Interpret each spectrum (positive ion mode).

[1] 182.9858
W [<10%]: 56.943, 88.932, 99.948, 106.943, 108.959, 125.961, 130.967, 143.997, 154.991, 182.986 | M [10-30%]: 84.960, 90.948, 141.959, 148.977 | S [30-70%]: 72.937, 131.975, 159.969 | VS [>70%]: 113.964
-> Likely inorganic or metal-containing ion. Confidence 0.80. Eluted at 1.9 min.

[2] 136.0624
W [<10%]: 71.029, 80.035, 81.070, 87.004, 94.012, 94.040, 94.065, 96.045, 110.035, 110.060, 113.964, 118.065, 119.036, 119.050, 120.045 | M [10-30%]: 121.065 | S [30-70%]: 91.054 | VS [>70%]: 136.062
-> Ion formula probably C5H6N5+. A better scan would help confirm this. Eluted at 1.9 min.

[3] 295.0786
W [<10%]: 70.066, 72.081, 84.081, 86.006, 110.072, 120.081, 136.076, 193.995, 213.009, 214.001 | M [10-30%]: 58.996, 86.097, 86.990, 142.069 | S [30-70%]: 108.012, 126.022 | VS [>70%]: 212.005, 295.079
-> Likely formula C10H18N2O4S2 ([M+H]+, ion C10H19N2O4S2+). Class: Carboxylic acids and derivatives. Confidence 0.81. Eluted at 1.9 min.
Chance of each structure for C10H18N2O4S2 [M+H]+: CCC(C)C1=NC(C(=O)NCCS(=O)(=O)O)CS1 (48%); none of these (52%)
Peak assignments: 58.996 C2H3S+; 72.081 C4H10N+; 84.081 C5H10N+; 86.006 C3H4NS+; 86.097 C5H12N+; 86.990 C3H3OS+; 108.012 C2H6NO2S+; 120.081 C8H10N+; 126.022 C2H8NO3S+; 136.076 C8H10NO+; 142.069 C7H12NS+; 193.995 C5H8NO3S2+; 212.005 C5H10NO4S2+ loss of C5H9N; 295.079 precursor

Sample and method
Organism or sample type: Mus musculus
MS platform: Q-Exactive
Material: feces
Dataset: assorted dataset
